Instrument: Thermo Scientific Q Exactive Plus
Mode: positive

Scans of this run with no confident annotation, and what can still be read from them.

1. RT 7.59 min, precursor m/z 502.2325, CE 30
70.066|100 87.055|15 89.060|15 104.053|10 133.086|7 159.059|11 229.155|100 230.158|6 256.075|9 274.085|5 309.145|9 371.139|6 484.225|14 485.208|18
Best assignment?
C21H36N5O7S+; most likely C21H35N5O7S as [M+H]+. No structure assigned. Class: Polypeptides.
Peak formulas, by exact mass: 485.208 = C21H33N4O7S+ (NH3 lost) | 371.139 = C15H23N4O5S+ (C6H13NO2 lost) | 309.145 = C15H21N2O5+ (C6H15N3O2S lost) | 229.155 = C11H21N2O3+ | 159.059 = C6H11N2OS+ | 133.086 = C6H13O3+ | 104.053 = C4H10NS+ | 89.060 = C4H9O2+ | 87.055 = C3H7N2O+ | 70.066 = C4H8N+

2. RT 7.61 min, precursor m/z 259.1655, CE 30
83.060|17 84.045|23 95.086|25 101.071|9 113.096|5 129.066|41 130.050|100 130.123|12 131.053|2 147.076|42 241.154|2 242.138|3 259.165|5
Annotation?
[M+H]+ of C12H22N2O4; a weak lead is 4-methylhexanoylglutamine, CCC(C)CCC(=O)NC(CCC(N)=O)C(=O)O or something close to it. Class: Carboxylic acids and derivatives.
Peak formulas, by exact mass: 259.165 = precursor | 147.076 = C5H11N2O3+ (C7H12O lost) | 130.123 = C7H16NO+ (C5H7NO3 lost) | 130.050 = C5H8NO3+ (C7H15NO lost) | 129.066 = C5H9N2O2+ (C7H14O2 lost) | 113.096 = C7H13O+ (C5H10N2O3 lost) | 101.071 = C4H9N2O+ (C8H14O3 lost) | 95.086 = C7H11+ (C5H12N2O4 lost) | 84.045 = C4H6NO+ (C8H17NO3 lost) | 83.060 = C4H7N2+ (C8H16O4 lost)
Chance of each structure for C12H22N2O4 [M+H]+: Gln-C7:0, CCCCCCC(=O)NC(CCC(N)=O)C(=O)O, p=30% | 4-methylhexanoylglutamine, CCC(C)CCC(=O)NC(CCC(N)=O)C(=O)O, p=14% | CC(C)CCCC(=O)NC(CCC(N)=O)C(=O)O (in silico), p=4% | not listed, p=52%

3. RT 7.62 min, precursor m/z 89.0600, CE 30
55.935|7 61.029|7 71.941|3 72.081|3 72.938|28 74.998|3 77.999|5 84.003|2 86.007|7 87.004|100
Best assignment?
Ion formula C4H9O2+; adduct and structure open. Possibly formed in the source. Some main peaks are unassigned, so the spectrum may be mixed. The spectrum may be mixed.

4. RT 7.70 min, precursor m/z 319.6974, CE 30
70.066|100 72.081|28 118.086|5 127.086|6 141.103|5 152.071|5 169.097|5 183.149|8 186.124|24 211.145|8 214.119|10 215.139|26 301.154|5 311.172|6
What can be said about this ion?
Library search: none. Formula: undetermined. Low-mass fragments fit 118.086 C5H12NO2+, 72.081 C4H10N+, 70.066 C4H8N+.

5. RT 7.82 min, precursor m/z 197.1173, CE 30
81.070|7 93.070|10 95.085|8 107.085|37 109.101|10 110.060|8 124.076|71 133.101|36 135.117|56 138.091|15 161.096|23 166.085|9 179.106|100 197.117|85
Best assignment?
Likely Loliolide, CC1(C)CC(O)CC2(C)OC(=O)C=C12 (C11H16O3, [M+H]+). Class: Benzofurans.
Peak formulas, by exact mass: 197.117 = precursor | 179.106 = C11H15O2+ (H2O lost) | 161.096 = C11H13O+ (2 H2O lost) | 135.117 = C10H15+ (CH2O3 lost) | 133.101 = C10H13+ (CH2O2 + H2O lost) | 109.101 = C8H13+ (C3H4O3 lost) | 107.085 = C8H11+ (C3H6O3 lost) | 95.085 = C7H11+ (C4H6O3 lost) | 93.070 = C7H9+ (C4H8O3 lost) | 81.070 = C6H9+ (C5H8O3 lost)
Chance of each structure for C11H16O3 [M+H]+: Loliolide, CC1(C)CC(O)CC2(C)OC(=O)C=C12, p=82% | not listed, p=18%

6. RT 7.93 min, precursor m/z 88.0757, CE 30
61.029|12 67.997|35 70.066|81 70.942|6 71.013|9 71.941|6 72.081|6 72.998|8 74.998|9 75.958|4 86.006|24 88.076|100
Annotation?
Ion formula C4H10NO+; adduct and structure open. This scan alone may not settle the call.

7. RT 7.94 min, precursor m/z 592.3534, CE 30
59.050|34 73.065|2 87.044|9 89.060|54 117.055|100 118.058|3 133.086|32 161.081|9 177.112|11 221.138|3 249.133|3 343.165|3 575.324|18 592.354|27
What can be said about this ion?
Likely COC(=O)COCCOCCOCCOCCOCCOCCOCCOCCOCCOCCOCCO (C25H50O14, [M+NH4]+). Class: Carboxylic acids and derivatives.
Peak formulas, by exact mass: 592.354 = precursor | 177.112 = C8H17O4+ (*CCOCCOCCOCCO) | 161.081 = C7H13O4+ | 133.086 = C6H13O3+ (*CCOCCOCCO) | 117.055 = C5H9O3+ | 89.060 = C4H9O2+ (*CCOCCO) | 87.044 = C4H7O2+ | 59.050 = C3H7O+
Chance of each structure for C25H50O14 [M+NH4]+: COC(=O)COCCOCCOCCOCCOCCOCCOCCOCCOCCOCCOCCO, p=72% | not listed, p=28%

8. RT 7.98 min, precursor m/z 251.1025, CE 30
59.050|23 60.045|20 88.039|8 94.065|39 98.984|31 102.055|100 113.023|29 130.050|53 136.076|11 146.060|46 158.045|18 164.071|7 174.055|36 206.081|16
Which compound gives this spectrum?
[M+H]+ of C12H14N2O4; a weak lead is methyl 4-(2-aminophenyl)-2-formamido-4-oxobutanoate, COC(=O)C(CC(=O)c1ccccc1N)NC=O or something close to it. Class: Carboxylic acids and derivatives.
Peak formulas, by exact mass: 206.081 = C11H12NO3+ (CH3NO lost) | 174.055 = C10H8NO2+ (C2H7NO2 lost) | 164.071 = C9H10NO2+ (C3H5NO2 lost) | 158.045 = C6H8NO4+ (C6H7N lost) | 146.060 = C9H8NO+ (C3H7NO3 lost) | 136.076 = C8H10NO+ (C4H5NO3 lost) | 130.050 = C5H8NO3+ (C7H7NO lost) | 113.023 = C5H5O3+ (C7H10N2O lost) | 102.055 = C4H8NO2+ (C8H7NO2 lost) | 94.065 = C6H8N+ (C6H7NO4 lost) | 88.039 = C3H6NO2+ (C9H9NO2 lost) | 60.045 = C2H6NO+ (C10H9NO3 lost) | 59.050 = C3H7O+ (C9H8N2O3 lost)
Chance of each structure for C12H14N2O4 [M+H]+: methyl 4-(2-aminophenyl)-2-formamido-4-oxobutanoate, COC(=O)C(CC(=O)c1ccccc1N)NC=O, p=34% | not listed, p=66%

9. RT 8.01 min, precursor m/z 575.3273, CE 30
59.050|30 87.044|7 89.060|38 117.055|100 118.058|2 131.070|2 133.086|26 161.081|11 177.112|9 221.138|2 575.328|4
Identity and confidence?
[M+H]+ of C25H50O14; best candidate, uncertain: COC(=O)COCCOCCOCCOCCOCCOCCOCCOCCOCCOCCOCCO. Class: Carboxylic acids and derivatives.
Peak formulas, by exact mass: 575.328 = precursor | 177.112 = C8H17O4+ | 161.081 = C7H13O4+ | 133.086 = C6H13O3+ | 117.055 = C5H9O3+ | 89.060 = C4H9O2+ | 87.044 = C4H7O2+ | 59.050 = C3H7O+
Chance of each structure for C25H50O14 [M+H]+: COC(=O)COCCOCCOCCOCCOCCOCCOCCOCCOCCOCCOCCO, p=68% | not listed, p=32%

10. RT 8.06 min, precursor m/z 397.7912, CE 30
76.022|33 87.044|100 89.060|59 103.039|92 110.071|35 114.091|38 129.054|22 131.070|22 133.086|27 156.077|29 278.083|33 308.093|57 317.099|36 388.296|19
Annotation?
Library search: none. Formula: undetermined. Low-mass fragments fit 156.077 C6H10N3O2+, 133.086 C6H13O3+, 131.070 C6H11O3+, 129.054 C6H9O3+, 110.071 C5H8N3+, 103.039 C4H7O3+, 89.060 C4H9O2+, 87.044 C4H7O2+. The spectrum may be mixed.

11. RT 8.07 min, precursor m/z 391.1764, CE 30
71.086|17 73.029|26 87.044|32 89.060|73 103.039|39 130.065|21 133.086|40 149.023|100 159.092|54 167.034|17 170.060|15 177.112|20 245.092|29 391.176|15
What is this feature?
Likely H-trp-trp-oh, NC(Cc1c[nH]c2ccccc12)C(=O)NC(Cc1c[nH]c2ccccc12)C(=O)O or a close isomer (C22H22N4O3, [M+H]+). The spectrum may be mixed.
Peak formulas, by exact mass: 391.176 = precursor | 245.092 = C13H13N2O3+ (C9H10N2 lost) | 170.060 = C11H8NO+ | 159.092 = C10H11N2+ | 149.023 = C8H5O3+ | 130.065 = C9H8N+ | 103.039 = C4H7O3+ | 87.044 = C4H7O2+ | 73.029 = C3H5O2+ | 71.086 = C5H11+
Chance of each structure for C22H22N4O3 [M+H]+: H-trp-trp-oh, NC(Cc1c[nH]c2ccccc12)C(=O)NC(Cc1c[nH]c2ccccc12)C(=O)O, p=79% | NC(Cc1c[nH]c2ccccc12)C(=O)OC(=O)C(N)Cc1c[nH]c2ccccc12, p=7% | N=C(OC(Cc1c[nH]c2ccccc12)C(=O)O)C(N)Cc1c[nH]c2ccccc12, p=3% | not listed, p=11%

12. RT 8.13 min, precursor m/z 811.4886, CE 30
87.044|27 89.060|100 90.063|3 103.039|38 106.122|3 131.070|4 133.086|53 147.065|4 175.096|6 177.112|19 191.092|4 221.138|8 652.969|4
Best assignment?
C36H75O19+; most likely C36H74O19 as [M+H]+. No structure assigned. Class: Organooxygen compounds.
Peak formulas, by exact mass: 221.138 = C10H21O5+ | 177.112 = C8H17O4+ | 175.096 = C8H15O4+ | 147.065 = C6H11O4+ | 133.086 = C6H13O3+ | 131.070 = C6H11O3+ | 103.039 = C4H7O3+ | 89.060 = C4H9O2+ | 87.044 = C4H7O2+
Chance of each structure for C36H74O19 [M+H]+: OCCOCCOCCOCCOCCOCCOCCOCCOCCOCCOCCOCCOCCOCCOCCOCCOCCOCCO, p=44% | not listed, p=56%

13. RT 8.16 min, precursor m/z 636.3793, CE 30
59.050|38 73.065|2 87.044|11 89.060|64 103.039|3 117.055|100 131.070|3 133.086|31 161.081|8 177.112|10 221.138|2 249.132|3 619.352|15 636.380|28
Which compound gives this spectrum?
Likely COC(=O)COCCOCCOCCOCCOCCOCCOCCOCCOCCOCCOCCOCCO (C27H54O15, [M+NH4]+). Class: Carboxylic acids and derivatives.
Peak formulas, by exact mass: 636.380 = precursor | 619.352 = C27H55O15+ (NH3 lost) | 177.112 = C8H17O4+ (*CCOCCOCCOCCO) | 161.081 = C7H13O4+ | 133.086 = C6H13O3+ (*CCOCCOCCO) | 117.055 = C5H9O3+ | 89.060 = C4H9O2+ (*CCOCCO) | 87.044 = C4H7O2+ | 59.050 = C3H7O+
Chance of each structure for C27H54O15 [M+NH4]+: COC(=O)COCCOCCOCCOCCOCCOCCOCCOCCOCCOCCOCCOCCO, p=73% | O=C(O)CCOCCOCCOCCOCCOCCOCCOCCOCCOCCOCCOCCOCCO, p=6% | not listed, p=21%

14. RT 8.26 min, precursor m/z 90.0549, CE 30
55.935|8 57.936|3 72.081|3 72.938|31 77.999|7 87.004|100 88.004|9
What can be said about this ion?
Ion formula C3H8NO2+; adduct and structure open. Some main peaks are unassigned, so the spectrum may be mixed.

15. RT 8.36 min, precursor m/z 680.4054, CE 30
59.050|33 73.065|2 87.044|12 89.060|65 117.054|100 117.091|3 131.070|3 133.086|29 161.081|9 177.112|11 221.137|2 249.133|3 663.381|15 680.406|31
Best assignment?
[M+NH4]+ of C29H58O16; best candidate, uncertain: COC(=O)COCCOCCOCCOCCOCCOCCOCCOCCOCCOCCOCCOCCOCCO. Class: Carboxylic acids and derivatives.
Peak formulas, by exact mass: 680.406 = precursor | 663.381 = C29H59O16+ (NH3 lost) | 177.112 = C8H17O4+ | 161.081 = C7H13O4+ | 133.086 = C6H13O3+ | 117.054 = C5H9O3+ | 89.060 = C4H9O2+ | 87.044 = C4H7O2+ | 59.050 = C3H7O+
Chance of each structure for C29H58O16 [M+NH4]+: COC(=O)COCCOCCOCCOCCOCCOCCOCCOCCOCCOCCOCCOCCOCCO, p=66% | O=C(O)CCOCCOCCOCCOCCOCCOCCOCCOCCOCCOCCOCCOCCOCCO, p=3% | not listed, p=31%

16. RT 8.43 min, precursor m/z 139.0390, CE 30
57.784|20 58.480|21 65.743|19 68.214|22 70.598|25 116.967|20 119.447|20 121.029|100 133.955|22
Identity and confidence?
C7H7O3+; most likely C7H6O3 as [M+H]+. No structure assigned. Some main peaks are unassigned, so the spectrum may be mixed.

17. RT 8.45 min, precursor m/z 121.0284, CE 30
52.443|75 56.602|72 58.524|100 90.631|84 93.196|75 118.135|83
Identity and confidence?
Tentative composition C7H5O2+. This ion alone may not settle the call. Some main peaks are unassigned, so the spectrum may be mixed.

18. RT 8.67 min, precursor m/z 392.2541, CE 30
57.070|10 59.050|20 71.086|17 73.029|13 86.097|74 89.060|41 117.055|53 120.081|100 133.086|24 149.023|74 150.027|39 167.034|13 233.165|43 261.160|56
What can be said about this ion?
C21H34N3O4+; most likely C21H33N3O4 as [M+H]+. No structure assigned. Class: Polypeptides.
Peak formulas, by exact mass: 261.160 = C15H21N2O2+ (C6H13NO2 lost) | 233.165 = C14H21N2O+ (C7H13NO3 lost) | 167.034 = C8H7O4+ | 149.023 = C8H5O3+ | 120.081 = C8H10N+ | 117.055 = C5H9O3+ | 86.097 = C5H12N+ | 73.029 = C3H5O2+ | 71.086 = C5H11+ | 59.050 = C3H7O+ | 57.070 = C4H9+
Chance of each structure for C21H33N3O4 [M+H]+: Phe-Leu-Ile, CCC(C)C(NC(=O)C(CC(C)C)NC(=O)C(N)Cc1ccccc1)C(=O)O, p=4% | Phe-Ile-Leu, CCC(C)C(NC(=O)C(N)Cc1ccccc1)C(=O)NC(CC(C)C)C(=O)O, p=4% | Ile-Phe-Ile, CCC(C)C(N)C(=O)NC(Cc1ccccc1)C(=O)NC(C(=O)O)C(C)CC, p=4% | Leu-Phe-Leu, CC(C)CC(N)C(=O)NC(Cc1ccccc1)C(=O)NC(CC(C)C)C(=O)O, p=4% | not listed, p=84%

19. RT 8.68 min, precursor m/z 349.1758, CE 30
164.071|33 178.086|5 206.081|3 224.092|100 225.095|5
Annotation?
Tentative composition C18H25N2O5+. This ion alone may not settle the call.
Peak formulas, by exact mass: 224.092 = C11H14NO4+ (C7H11NO lost) | 178.086 = C10H12NO2+ (C8H13NO3 lost) | 164.071 = C9H10NO2+ (C9H15NO3 lost)

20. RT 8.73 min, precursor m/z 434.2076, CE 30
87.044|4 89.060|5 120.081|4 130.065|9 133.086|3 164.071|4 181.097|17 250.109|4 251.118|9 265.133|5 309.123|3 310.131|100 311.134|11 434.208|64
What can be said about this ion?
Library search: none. Candidate ion formulas, none certain: C25H28N3O4+, score 0.77. If right, neutral C25H27N3O4, [M+H]+. Assuming C25H28N3O4+: peaks explained: 265.133 C17H17N2O+, 251.118 C16H15N2O+, 181.097 C9H13N2O2+, 130.065 C9H8N+, 120.081 C8H10N+, 87.044 C4H7O2+.

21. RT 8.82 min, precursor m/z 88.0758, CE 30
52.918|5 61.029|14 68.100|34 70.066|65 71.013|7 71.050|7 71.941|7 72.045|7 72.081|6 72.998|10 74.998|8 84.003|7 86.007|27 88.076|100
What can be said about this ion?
C4H10NO+; most likely C4H9NO as [M+H]+. No structure assigned.

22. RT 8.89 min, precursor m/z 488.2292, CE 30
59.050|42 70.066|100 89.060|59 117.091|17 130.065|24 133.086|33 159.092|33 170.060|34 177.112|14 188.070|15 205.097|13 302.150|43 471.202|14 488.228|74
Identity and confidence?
[M+H]+ of C27H29N5O4; a weak lead is NC(Cc1c[nH]c2ccccc12)C(=O)N1CCCC1C(=O)NC(Cc1c[nH]c2ccccc12)C(=O)O or something close to it. The spectrum may be mixed.
Peak formulas, by exact mass: 488.228 = precursor | 471.202 = C27H27N4O4+ (NH3 lost) | 302.150 = C16H20N3O3+ (C11H10N2O lost) | 205.097 = C11H13N2O2+ | 188.070 = C11H10NO2+ | 170.060 = C11H8NO+ | 159.092 = C10H11N2+ | 130.065 = C9H8N+ | 117.091 = C6H13O2+ | 70.066 = C4H8N+ | 59.050 = C3H7O+
Chance of each structure for C27H29N5O4 [M+H]+: NC(Cc1c[nH]c2ccccc12)C(=O)N1CCCC1C(=O)NC(Cc1c[nH]c2ccccc12)C(=O)O, p=57% | O=C(O)C(Cc1c[nH]c2ccccc12)NC(=O)C(Cc1c[nH]c2ccccc12)NC(=O)C1CCCN1, p=5% | not listed, p=38%

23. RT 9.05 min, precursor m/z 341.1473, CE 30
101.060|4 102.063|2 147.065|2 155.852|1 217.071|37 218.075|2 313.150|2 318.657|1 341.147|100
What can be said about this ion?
C17H22N2NaO4+; most likely C17H22N2O4 as [M+Na]+. No structure assigned. This ion alone may not settle the call.
Peak formulas, by exact mass: 341.147 = precursor | 217.071 = C10H12NNaO3+• | 147.065 = C6H11O4+ (C11H11N2Na lost) | 101.060 = C5H9O2+

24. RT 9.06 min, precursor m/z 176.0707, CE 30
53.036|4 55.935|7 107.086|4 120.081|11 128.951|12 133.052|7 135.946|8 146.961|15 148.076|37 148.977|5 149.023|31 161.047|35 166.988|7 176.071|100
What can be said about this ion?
Tentative composition C10H10NO2+.

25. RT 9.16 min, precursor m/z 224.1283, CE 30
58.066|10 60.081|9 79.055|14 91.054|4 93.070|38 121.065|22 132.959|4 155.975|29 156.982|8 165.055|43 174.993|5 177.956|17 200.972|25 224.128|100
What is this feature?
Tentative composition C12H18NO3+.
Peak formulas, by exact mass: 224.128 = precursor | 165.055 = C9H9O3+ (C3H9N lost) | 121.065 = C8H9O+ (C4H9NO2 lost) | 93.070 = C7H9+ (C5H9NO3 lost) | 91.054 = C7H7+ (C5H11NO3 lost) | 79.055 = C6H7+ (C6H11NO3 lost) | 60.081 = C3H10N+ (C9H8O3 lost) | 58.066 = C3H8N+ (C9H10O3 lost)

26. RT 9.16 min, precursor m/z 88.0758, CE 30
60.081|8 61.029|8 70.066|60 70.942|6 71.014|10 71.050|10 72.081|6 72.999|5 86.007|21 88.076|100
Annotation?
C4H10NO+; most likely C4H9NO as [M+H]+. No structure assigned.
Peak formulas, by exact mass: 88.076 = precursor | 71.050 = C4H7O+ (NH3 lost) | 70.066 = C4H8N+ (H2O lost) | 60.081 = C3H10N+ (CO lost)

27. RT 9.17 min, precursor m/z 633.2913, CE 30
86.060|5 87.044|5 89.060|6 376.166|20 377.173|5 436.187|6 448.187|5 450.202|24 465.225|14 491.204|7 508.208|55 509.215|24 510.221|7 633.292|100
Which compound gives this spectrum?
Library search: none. Formula: undetermined. Low-mass fragments fit 89.060 C4H9O2+, 87.044 C4H7O2+, 86.060 C4H8NO+.

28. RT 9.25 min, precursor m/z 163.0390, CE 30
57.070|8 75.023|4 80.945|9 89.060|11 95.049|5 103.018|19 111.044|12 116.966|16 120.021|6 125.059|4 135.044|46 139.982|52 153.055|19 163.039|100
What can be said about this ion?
Ion formula C9H7O3+; adduct and structure open. The spectrum may be mixed.

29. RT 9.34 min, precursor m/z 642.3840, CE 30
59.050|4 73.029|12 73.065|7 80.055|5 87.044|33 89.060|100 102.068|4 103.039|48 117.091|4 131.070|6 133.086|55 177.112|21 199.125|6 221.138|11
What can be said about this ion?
Tentative composition C33H56NO11+. This spectrum alone may not be enough to confirm it. The spectrum may be mixed.
Peak formulas, by exact mass: 221.138 = C10H21O5+ | 177.112 = C8H17O4+ | 133.086 = C6H13O3+ | 131.070 = C6H11O3+ | 117.091 = C6H13O2+ | 103.039 = C4H7O3+ | 89.060 = C4H9O2+ | 87.044 = C4H7O2+ | 73.065 = C4H9O+ | 73.029 = C3H5O2+ | 59.050 = C3H7O+
